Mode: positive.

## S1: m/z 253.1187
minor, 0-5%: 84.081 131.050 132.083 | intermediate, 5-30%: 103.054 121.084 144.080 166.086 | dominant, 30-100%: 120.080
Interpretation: Tentatively Ser-phe, NC(CO)C(=O)NC(Cc1ccccc1)C(=O)O or a related isomer (C12H16N2O4, [M+H]+). It comes off at 53 s.
Assigned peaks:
- m/z 84.081 C5H10N+
- m/z 103.054 C8H7+
- m/z 144.080 C10H10N+
- m/z 166.086 C9H12NO2+ (loss of C3H5NO2)
Structure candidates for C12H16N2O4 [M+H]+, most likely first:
- 68% Ser-phe, NC(CO)C(=O)NC(Cc1ccccc1)C(=O)O
- 32% something else

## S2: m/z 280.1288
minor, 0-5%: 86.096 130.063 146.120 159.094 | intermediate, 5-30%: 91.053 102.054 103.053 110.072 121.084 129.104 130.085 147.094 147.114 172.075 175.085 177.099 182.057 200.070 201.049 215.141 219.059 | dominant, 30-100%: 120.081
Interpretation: Likely asparaginyl-phenylalanine, NC(=O)CC(N)C(=O)NC(Cc1ccccc1)C(=O)O or a close isomer (C13H17N3O4, [M+H]+). It comes off at 55 s.
Assigned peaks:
- m/z 86.096 C5H12N+
- m/z 102.054 C4H8NO2+
- m/z 103.053 C8H7+
- m/z 110.072 C5H8N3+
- m/z 130.085 C6H12NO2+
- m/z 172.075 C11H10NO+
- m/z 200.070 C12H10NO2+ (loss of CH8N2O2)
Structure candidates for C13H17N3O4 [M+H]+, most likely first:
- 34% asparaginyl-phenylalanine, NC(=O)CC(N)C(=O)NC(Cc1ccccc1)C(=O)O
- 66% something else

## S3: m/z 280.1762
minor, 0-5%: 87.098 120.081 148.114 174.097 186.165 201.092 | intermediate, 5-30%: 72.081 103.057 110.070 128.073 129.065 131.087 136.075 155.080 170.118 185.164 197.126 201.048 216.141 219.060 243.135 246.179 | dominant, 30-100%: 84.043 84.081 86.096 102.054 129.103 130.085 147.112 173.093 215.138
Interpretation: Fragments with one fitting formula: 147.112 C6H15N2O2+, 86.096 C5H12N+. No confident formula. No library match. It comes off at 59 s.

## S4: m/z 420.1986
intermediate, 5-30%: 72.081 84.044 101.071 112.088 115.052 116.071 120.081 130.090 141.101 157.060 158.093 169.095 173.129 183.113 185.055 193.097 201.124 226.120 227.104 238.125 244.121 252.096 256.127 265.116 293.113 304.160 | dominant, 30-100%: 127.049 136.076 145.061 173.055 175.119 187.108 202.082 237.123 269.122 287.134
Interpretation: Fragments with one fitting formula: 173.055 C6H9N2O4+, 157.060 C6H9N2O3+, 145.061 C5H9N2O3+, 141.101 C7H13N2O+, 101.071 C4H9N2O+, 84.044 C4H6NO+, 72.081 C4H10N+. No confident formula. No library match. It comes off at 60 s.

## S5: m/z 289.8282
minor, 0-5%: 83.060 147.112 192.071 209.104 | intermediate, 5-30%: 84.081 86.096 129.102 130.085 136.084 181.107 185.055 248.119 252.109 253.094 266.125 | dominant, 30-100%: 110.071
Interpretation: Fragments with one fitting formula: 86.096 C5H12N+, 84.081 C5H10N+. No confident formula. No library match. It comes off at 61 s.

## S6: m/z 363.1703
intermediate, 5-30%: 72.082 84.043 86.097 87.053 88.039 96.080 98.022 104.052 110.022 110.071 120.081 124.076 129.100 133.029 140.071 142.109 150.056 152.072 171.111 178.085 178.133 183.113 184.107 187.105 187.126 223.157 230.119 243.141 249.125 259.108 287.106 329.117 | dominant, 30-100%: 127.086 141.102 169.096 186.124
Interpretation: Tentatively Asn-Val-Met, CSCCC(NC(=O)C(NC(=O)C(N)CC(N)=O)C(C)C)C(=O)O or a related isomer (C14H26N4O5S, [M+H]+). It comes off at 61 s.
Assigned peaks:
- m/z 84.043 C4H6NO+
- m/z 86.097 C5H12N+
- m/z 88.039 C3H6NO2+
- m/z 96.080 C6H10N+
- m/z 104.052 C4H10NS+
- m/z 110.071 C5H8N3+
- m/z 124.076 C7H10NO+
- m/z 127.086 C6H11N2O+
- m/z 140.071 C7H10NO2+
- m/z 141.102 C7H13N2O+
- m/z 169.096 C8H13N2O2+
- m/z 171.111 C8H15N2O2+
- m/z 178.133 C10H16N3+
- m/z 184.107 C8H14N3O2+
- m/z 186.124 C8H16N3O2+
- m/z 223.157 C13H21NO2+•
- m/z 249.125 C10H21N2O3S+
Structure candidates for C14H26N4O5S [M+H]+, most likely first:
- 55% Asn-Val-Met, CSCCC(NC(=O)C(NC(=O)C(N)CC(N)=O)C(C)C)C(=O)O
- 45% something else

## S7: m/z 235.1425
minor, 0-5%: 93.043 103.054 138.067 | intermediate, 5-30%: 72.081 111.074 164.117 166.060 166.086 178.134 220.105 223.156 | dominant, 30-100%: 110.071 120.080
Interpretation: Fragments with one fitting formula: 166.086 C9H12NO2+, 164.117 C9H14N3+, 72.081 C4H10N+. No confident formula. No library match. It comes off at 63 s.

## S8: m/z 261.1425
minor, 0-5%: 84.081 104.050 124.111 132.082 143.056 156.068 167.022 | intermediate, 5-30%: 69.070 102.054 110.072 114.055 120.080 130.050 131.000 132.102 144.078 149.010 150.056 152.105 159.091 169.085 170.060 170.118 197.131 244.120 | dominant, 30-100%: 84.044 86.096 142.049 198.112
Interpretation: Fragments with one fitting formula: 159.091 C10H11N2+, 142.049 C6H8NO3+, 114.055 C5H8NO2+, 86.096 C5H12N+, 84.044 C4H6NO+. No confident formula. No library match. It comes off at 69 s.

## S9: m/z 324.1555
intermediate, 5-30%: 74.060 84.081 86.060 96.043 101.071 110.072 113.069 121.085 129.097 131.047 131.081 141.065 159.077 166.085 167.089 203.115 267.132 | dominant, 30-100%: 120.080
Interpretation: Likely Gly-Thr-Phe, CC(O)C(NC(=O)CN)C(=O)NC(Cc1ccccc1)C(=O)O or a close isomer (C15H21N3O5, [M+H]+). Likely class: Carboxylic acids and derivatives. It comes off at 76 s.
Assigned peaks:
- m/z 74.060 C3H8NO+
- m/z 86.060 C4H8NO+
- m/z 96.043 C5H6NO+
- m/z 101.071 C4H9N2O+
- m/z 110.072 C5H8N3+
- m/z 131.081 C5H11N2O2+
- m/z 141.065 C6H9N2O2+
- m/z 166.085 C9H12NO2+
Structure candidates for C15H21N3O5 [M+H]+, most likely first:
- 74% Gly-Thr-Phe, CC(O)C(NC(=O)CN)C(=O)NC(Cc1ccccc1)C(=O)O
- 26% something else

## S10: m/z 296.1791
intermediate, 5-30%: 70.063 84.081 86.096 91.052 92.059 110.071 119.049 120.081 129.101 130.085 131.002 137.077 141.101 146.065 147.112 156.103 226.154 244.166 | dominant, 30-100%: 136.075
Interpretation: Fragments with one fitting formula: 136.075 C8H10NO+, 110.071 C5H8N3+, 86.096 C5H12N+. No confident formula. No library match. It comes off at 79 s.

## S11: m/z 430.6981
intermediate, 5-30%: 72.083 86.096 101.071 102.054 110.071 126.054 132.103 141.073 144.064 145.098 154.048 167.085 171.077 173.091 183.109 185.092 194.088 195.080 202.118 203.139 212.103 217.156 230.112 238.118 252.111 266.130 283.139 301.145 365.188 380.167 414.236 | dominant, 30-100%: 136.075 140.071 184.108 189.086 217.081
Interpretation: Fragments with one fitting formula: 173.091 C7H13N2O3+, 136.075 C8H10NO+, 110.071 C5H8N3+, 101.071 C4H9N2O+, 86.096 C5H12N+. No confident formula. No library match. It comes off at 85 s.

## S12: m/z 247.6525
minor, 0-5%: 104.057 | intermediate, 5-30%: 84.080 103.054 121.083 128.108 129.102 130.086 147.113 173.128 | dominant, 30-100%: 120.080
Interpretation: No confident formula. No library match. It comes off at 95 s.

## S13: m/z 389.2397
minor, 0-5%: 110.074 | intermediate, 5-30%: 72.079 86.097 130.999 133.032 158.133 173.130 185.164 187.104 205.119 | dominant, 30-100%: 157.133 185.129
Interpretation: Ion C17H33N4O6+, likely [M+H]+ of C17H32N4O6; structure open. A better scan would help confirm this. It comes off at 100 s.
Assigned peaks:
- m/z 86.097 C5H12N+
- m/z 157.133 C8H17N2O+
- m/z 185.164 C10H21N2O+

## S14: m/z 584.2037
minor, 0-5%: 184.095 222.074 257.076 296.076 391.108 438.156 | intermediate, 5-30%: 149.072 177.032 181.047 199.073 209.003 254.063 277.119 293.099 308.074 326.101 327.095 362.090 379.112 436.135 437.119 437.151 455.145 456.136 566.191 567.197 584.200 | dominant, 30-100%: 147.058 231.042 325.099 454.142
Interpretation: Ion formula probably C21H38N5O10S2+. It comes off at 105 s.
Assigned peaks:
- m/z 147.058 C5H11N2OS+
- m/z 181.047 C7H7N3O3+•
- m/z 184.095 C9H14NO3+
- m/z 308.074 C6H18N3O9S+
- m/z 362.090 C14H20NO8S+
- m/z 454.142 C15H28N5O7S2+
- m/z 456.136 C18H26N5O5S2+
- m/z 566.191 C21H36N5O9S2+ (loss of H2O)
- m/z 584.200 C21H38N5O10S2+ precursor

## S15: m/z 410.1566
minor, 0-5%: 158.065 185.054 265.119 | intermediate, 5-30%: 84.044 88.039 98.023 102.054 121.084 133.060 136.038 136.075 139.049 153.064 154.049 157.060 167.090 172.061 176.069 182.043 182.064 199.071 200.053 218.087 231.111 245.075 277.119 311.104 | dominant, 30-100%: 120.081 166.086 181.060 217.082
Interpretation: Tentatively Asp-Glu-Phe, NC(CC(=O)O)C(=O)NC(CCC(=O)O)C(=O)NC(Cc1ccccc1)C(=O)O or a related isomer (C18H23N3O8, [M+H]+). It comes off at 108 s.
Assigned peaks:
- m/z 84.044 C4H6NO+
- m/z 88.039 C3H6NO2+
- m/z 98.023 C4H4NO2+
- m/z 102.054 C4H8NO2+
- m/z 133.060 C4H9N2O3+
- m/z 136.038 C7H6NO2+
- m/z 136.075 C8H10NO+
- m/z 139.049 C6H7N2O2+
- m/z 154.049 C7H8NO3+
- m/z 157.060 C6H9N2O3+
- m/z 166.086 C9H12NO2+
- m/z 176.069 C10H10NO2+
- m/z 181.060 C8H9N2O3+
- m/z 199.071 C8H11N2O4+
- m/z 217.082 C8H13N2O5+
- m/z 231.111 C13H15N2O2+
- m/z 245.075 C9H13N2O6+
- m/z 277.119 C17H15N3O+•
Structure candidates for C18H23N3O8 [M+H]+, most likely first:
- 68% Asp-Glu-Phe, NC(CC(=O)O)C(=O)NC(CCC(=O)O)C(=O)NC(Cc1ccccc1)C(=O)O
- 32% something else

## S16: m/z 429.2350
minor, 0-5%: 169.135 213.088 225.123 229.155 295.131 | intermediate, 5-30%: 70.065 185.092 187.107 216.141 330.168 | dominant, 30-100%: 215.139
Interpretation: The ion is C19H33N4O7+. A better scan would help confirm this. It comes off at 110 s.

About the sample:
Organism or sample type: Mus musculus
Mass spectrometer: impact
Study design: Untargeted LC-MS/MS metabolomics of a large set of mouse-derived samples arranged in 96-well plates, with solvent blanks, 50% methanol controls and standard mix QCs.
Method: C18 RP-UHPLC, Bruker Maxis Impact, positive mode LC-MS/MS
Keywords: GNPS, Metabolomics, mus musculus
